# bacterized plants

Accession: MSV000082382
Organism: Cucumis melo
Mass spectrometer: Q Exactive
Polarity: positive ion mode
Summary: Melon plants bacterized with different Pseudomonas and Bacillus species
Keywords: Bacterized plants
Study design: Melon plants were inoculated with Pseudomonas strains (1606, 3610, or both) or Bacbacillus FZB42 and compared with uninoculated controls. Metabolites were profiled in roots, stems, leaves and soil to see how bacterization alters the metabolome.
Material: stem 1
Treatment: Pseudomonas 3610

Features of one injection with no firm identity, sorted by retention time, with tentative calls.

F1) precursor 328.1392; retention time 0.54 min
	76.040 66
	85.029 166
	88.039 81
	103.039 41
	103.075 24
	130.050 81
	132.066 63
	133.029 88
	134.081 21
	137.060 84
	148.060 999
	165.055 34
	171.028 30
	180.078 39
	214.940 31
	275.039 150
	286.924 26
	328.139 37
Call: Ion formula probably C15H22NO7+. This scan alone may not settle the call. Confidence 0.73.
Peak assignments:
328.139 = C15H22NO7+ (precursor)
148.060 = C5H10NO4+
137.060 = C8H9O2+
133.029 = C8H5O2+
132.066 = C5H10NO3+
130.050 = C5H8NO3+
103.039 = C4H7O3+
88.039 = C3H6NO2+
85.029 = C4H5O2+
76.040 = C2H6NO2+

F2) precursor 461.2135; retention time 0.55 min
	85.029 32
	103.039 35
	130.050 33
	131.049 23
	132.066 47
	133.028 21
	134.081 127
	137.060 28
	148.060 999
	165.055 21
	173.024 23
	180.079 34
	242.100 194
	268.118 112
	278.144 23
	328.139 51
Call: [2M+Na]+ of C9H17NO5; best candidate, uncertain: pantothenic acid, CC(C)(CO)C(O)C(=O)NCCC(=O)O. Another ion of the same compound would help confirm this. Confidence 0.54.
Peak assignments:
328.139 = C15H22NO7+
242.100 = C9H17NNaO5+
148.060 = C5H10NO4+
134.081 = C5H12NO3+
132.066 = C5H10NO3+

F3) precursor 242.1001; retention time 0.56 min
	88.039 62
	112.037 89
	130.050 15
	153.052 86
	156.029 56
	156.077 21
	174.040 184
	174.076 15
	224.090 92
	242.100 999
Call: The ion is C9H17NNaO5+. Confidence 0.97.
Peak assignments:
242.100 = C9H17NNaO5+ (precursor)
224.090 = C9H15NNaO4+ (H2O lost)
174.076 = C7H12NO4+ (C2H5NaO lost)
153.052 = C6H10NaO3+ (C3H7NO2 lost)
130.050 = C5H8NO3+
112.037 = C3H7NNaO2+
88.039 = C3H6NO2+

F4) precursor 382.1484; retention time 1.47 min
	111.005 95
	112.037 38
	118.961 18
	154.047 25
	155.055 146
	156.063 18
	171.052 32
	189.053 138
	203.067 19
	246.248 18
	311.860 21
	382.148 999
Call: Candidate ion formulas, none certain: C16H25NNaO8+ (score 0.12, explains 74%).

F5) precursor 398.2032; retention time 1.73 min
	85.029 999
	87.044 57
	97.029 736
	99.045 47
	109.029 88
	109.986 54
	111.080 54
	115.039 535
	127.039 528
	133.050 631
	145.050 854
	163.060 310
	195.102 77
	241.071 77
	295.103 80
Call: Tentatively C=C(C)CCOC1OC(COC2OCC(O)C(O)C2O)C(O)C(O)C1O or a related isomer (C16H28O10, [M+NH4]+). Likely class: Fatty Acyls. Confidence 0.52.
Structure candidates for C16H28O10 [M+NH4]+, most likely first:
C=C(C)CCOC1OC(COC2OCC(O)C(O)C2O)C(O)C(O)C1O: 0.08
C=C(C)CCOC1OC(COC2OC(CO)C(O)C2O)C(O)C(O)C1O: 0.05
CCC=CCOC1OC(COC2OCC(O)C(O)C2O)C(O)C(O)C1O: 0.05
not listed: 0.82
Peak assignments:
295.103 = C11H19O9+
195.102 = C11H15O3+
163.060 = C6H11O5+
145.050 = C6H9O4+
133.050 = C5H9O4+
127.039 = C6H7O3+
115.039 = C5H7O3+
111.080 = C7H11O+
109.029 = C6H5O2+
99.045 = C5H7O2+
97.029 = C5H5O2+
87.044 = C4H7O2+
85.029 = C4H5O2+

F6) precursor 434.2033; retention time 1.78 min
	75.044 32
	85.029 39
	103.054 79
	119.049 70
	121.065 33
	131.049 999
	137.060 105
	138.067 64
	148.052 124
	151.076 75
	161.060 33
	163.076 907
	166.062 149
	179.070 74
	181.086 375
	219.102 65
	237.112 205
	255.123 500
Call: Tentatively COc1cc(C=CCO)ccc1OC(CO)COC1OC(CO)C(O)C(O)C1O or a related isomer (C19H28O10, [M+NH4]+). Confidence 0.52.
Structure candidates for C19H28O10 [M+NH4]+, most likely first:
COc1cc(C=CCO)ccc1OC(CO)COC1OC(CO)C(O)C(O)C1O: 0.28
COc1cc(C=CCOC(CO)COC2OC(CO)C(O)C(O)C2O)ccc1O: 0.13
not listed: 0.59
Peak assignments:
255.123 = C13H19O5+
237.112 = C13H17O4+
219.102 = C13H15O3+
181.086 = C10H13O3+
179.070 = C10H11O3+
166.062 = C9H10O3+•
163.076 = C10H11O2+
151.076 = C9H11O2+
148.052 = C9H8O2+•
137.060 = C8H9O2+
131.049 = C9H7O+
119.049 = C8H7O+
103.054 = C8H7+

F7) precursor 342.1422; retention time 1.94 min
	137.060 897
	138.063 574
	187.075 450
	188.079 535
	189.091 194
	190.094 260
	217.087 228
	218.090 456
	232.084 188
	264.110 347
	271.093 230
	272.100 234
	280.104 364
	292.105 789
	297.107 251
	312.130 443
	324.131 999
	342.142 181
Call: Ion formula probably C20H21O5+. What was isolated is the M+1 isotope of that ion.

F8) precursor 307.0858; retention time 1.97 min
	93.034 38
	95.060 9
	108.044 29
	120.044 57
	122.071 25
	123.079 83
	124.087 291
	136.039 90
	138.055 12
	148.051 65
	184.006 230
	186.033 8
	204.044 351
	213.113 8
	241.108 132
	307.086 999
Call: Likely Cc1cc(C)nc(NS(=O)(=O)c2ccc(NC=O)cc2)n1 (C13H14N4O3S, [M+H]+). Likely class: Benzene and substituted derivatives. Confidence 0.73.
Structure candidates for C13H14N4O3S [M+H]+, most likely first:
Cc1cc(C)nc(NS(=O)(=O)c2ccc(NC=O)cc2)n1: 0.73
not listed: 0.27
Peak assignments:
307.086 = C13H15N4O3S+ (precursor)
241.108 = C13H13N4O+ (H2O2S lost)
204.044 = C6H10N3O3S+
184.006 = C7H6NO3S+
148.051 = C7H6N3O+
136.039 = C7H6NO2+
124.087 = C6H10N3+
123.079 = C6H9N3+•
122.071 = C6H8N3+
120.044 = C7H6NO+
108.044 = C6H6NO+
93.034 = C6H5O+
